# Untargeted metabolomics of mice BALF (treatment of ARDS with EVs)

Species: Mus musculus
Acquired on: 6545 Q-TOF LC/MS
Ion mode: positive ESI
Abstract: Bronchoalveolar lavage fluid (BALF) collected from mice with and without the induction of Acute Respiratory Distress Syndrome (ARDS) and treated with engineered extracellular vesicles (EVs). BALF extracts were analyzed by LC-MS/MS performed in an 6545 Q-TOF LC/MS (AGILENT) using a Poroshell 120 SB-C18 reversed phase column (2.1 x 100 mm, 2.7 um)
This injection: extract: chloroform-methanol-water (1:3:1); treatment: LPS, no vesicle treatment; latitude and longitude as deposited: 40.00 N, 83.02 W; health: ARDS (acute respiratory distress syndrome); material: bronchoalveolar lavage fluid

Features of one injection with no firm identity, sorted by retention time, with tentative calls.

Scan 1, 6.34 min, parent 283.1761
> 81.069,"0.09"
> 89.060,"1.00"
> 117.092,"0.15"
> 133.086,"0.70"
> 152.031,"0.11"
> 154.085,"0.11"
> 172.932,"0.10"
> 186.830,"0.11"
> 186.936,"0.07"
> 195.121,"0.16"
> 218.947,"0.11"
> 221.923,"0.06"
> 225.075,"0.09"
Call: Tentatively Hexaethylene glycol, OCCOCCOCCOCCOCCOCCO or a related isomer (C12H26O7, [M+H]+). Likely class: Organooxygen compounds. (p = 0.57).
Structure candidates for C12H26O7 [M+H]+, most likely first: Hexaethylene glycol, OCCOCCOCCOCCOCCOCCO 0.33; other 0.67
Annotated peaks: m/z 195.121 C8H19O5+; m/z 133.086 C6H13O3+; m/z 117.092 C6H13O2+; m/z 89.060 C4H9O2+; m/z 81.069 C6H9+

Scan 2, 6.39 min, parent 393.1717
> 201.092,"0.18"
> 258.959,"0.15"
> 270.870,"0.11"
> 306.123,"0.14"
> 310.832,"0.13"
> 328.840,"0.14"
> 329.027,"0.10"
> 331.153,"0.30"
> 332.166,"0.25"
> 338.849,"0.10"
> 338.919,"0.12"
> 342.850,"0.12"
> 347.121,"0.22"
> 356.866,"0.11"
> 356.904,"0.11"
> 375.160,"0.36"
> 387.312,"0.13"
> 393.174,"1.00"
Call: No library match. Tentative formulas, best first: C16H29N2O7S+ (score 0.16, explains 36%). Neutral losses: H2O to 375.160.

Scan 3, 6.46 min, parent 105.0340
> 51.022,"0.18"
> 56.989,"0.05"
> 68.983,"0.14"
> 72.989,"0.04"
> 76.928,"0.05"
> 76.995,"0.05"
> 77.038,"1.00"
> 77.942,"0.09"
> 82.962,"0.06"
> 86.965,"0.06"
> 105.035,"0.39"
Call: Best ion formula, uncertain: C7H5O+. Possibly formed in the source. (p = 0.60).
Annotated peaks: m/z 105.035 C7H5O+ precursor; m/z 77.038 C6H5+

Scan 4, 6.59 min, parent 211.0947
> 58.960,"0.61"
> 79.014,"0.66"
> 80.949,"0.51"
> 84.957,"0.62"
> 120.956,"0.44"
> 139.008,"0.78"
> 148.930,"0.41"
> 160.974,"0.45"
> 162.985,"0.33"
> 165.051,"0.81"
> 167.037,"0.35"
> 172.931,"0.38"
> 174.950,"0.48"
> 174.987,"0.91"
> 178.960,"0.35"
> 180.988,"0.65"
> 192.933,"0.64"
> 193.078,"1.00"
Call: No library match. No formula scored well. Neutral losses: C2H6O to 165.051.

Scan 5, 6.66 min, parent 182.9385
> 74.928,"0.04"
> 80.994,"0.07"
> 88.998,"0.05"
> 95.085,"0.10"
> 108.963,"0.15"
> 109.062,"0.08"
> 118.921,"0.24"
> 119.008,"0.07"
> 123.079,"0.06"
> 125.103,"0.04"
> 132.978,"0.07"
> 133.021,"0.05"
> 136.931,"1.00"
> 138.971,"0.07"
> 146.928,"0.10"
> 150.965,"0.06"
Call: Best ion formula, uncertain: C5H2ClNaO2P+. This scan alone may not settle the call. (p = 0.66)

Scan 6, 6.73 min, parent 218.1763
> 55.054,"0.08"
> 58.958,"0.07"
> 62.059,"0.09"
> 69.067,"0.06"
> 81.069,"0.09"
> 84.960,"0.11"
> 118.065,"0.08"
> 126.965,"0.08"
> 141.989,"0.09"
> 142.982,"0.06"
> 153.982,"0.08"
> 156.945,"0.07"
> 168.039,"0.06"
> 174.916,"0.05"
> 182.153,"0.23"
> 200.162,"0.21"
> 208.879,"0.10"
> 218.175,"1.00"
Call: Likely formula C11H23NO3 ([M+H]+, ion C11H24NO3+).

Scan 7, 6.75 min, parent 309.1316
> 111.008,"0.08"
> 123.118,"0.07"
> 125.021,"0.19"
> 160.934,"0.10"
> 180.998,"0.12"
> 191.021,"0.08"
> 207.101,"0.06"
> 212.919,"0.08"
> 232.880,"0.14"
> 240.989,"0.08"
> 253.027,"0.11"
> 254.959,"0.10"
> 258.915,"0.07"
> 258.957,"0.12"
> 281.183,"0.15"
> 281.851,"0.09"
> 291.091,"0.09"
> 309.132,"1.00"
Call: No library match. No formula scored well.

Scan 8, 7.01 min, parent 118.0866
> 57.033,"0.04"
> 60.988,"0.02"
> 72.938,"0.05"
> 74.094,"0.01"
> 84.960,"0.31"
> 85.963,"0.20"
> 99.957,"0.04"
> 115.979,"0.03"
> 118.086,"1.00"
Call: Reads as inorganic or metal-containing ion. (p = 0.80)

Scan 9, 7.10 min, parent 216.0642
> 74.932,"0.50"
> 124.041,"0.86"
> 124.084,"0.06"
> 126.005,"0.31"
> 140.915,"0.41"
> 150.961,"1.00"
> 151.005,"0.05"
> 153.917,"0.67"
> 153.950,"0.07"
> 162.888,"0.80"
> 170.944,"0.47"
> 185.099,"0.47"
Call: Composition C10H11NNaO3+; not identified further. This ion alone may not settle the call. Much of the strong signal is not assigned to this ion.

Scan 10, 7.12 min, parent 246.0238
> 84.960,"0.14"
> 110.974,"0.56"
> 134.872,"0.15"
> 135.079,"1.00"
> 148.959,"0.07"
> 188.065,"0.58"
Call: Best ion formula, uncertain: C7H13NNaO3S2+. This ion alone may not settle the call. (p = 0.78).
Annotated peaks: m/z 135.079 C7H12NaO+

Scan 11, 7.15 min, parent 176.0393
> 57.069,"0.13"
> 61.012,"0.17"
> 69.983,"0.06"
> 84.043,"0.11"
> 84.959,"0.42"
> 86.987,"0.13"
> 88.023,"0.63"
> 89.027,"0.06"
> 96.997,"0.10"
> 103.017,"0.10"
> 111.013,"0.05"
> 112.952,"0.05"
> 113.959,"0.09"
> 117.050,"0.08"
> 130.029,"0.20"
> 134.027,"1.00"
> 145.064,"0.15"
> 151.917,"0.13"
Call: Likely formula C6H9NO3S ([M+H]+, ion C6H10NO3S+). This scan alone may not settle the call. (p = 0.89).
Structure candidates for C6H9NO3S [M+H]+, most likely first: CC(=O)N1CSCC1C(=O)O 0.29; N-Acetyl-thiaproline, CC(=O)N1CCSC1C(=O)O 0.05; other 0.66
Annotated peaks: m/z 134.027 C4H8NO2S+; m/z 88.023 C3H6NS+; m/z 61.012 C2H5S+

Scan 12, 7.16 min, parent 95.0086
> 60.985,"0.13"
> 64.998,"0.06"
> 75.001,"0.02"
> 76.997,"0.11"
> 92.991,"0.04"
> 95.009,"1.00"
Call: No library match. No formula scored well. Neutral losses: H2O to 76.997, HF to 75.001, CH2O to 64.998.

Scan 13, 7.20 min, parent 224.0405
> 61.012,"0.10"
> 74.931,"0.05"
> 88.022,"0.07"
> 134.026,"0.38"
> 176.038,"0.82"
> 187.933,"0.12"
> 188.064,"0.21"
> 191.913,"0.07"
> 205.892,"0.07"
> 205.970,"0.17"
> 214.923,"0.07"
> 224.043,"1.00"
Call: Tentatively 2-acetamido-3-(methylsulfanylmethylsulfanyl)propanoic acid, CSCSCC(NC(C)=O)C(=O)O (C7H13NO3S2, [M+H]+). Likely class: Carboxylic acids and derivatives. This scan alone may not settle the call. (p = 0.61).
Structure candidates for C7H13NO3S2 [M+H]+, most likely first: 2-acetamido-3-(methylsulfanylmethylsulfanyl)propanoic acid, CSCSCC(NC(C)=O)C(=O)O 0.61; other 0.39
Annotated peaks: m/z 224.043 C7H14NO3S2+ precursor; m/z 176.038 C6H10NO3S+; m/z 134.026 C4H8NO2S+; m/z 88.022 C3H6NS+; m/z 61.012 C2H5S+

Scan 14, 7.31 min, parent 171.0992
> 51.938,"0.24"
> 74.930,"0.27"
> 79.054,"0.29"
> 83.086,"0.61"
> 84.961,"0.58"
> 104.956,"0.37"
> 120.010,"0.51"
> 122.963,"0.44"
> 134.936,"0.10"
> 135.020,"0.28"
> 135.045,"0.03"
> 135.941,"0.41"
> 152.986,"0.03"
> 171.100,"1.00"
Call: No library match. No formula scored well.

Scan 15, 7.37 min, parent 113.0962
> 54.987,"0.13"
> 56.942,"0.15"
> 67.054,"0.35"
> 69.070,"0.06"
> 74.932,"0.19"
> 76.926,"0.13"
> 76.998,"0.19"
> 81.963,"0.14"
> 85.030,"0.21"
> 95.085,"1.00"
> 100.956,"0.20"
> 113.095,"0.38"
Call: Likely formula C7H12O ([M+H]+, ion C7H13O+). (p = 0.88).
Structure candidates for C7H12O [M+H]+, most likely first: 2-methylcyclohexanone, CC1CCCCC1=O 0.32; 1-methyl-2-methylidenecyclopentan-1-ol, C=C1CCCC1(C)O 0.22; 1-ethylcyclopent-2-en-1-ol, CCC1(O)C=CCC1 0.04; other 0.42
Annotated peaks: m/z 113.095 C7H13O+ precursor; m/z 95.085 C7H11+; m/z 69.070 C5H9+; m/z 67.054 C5H7+
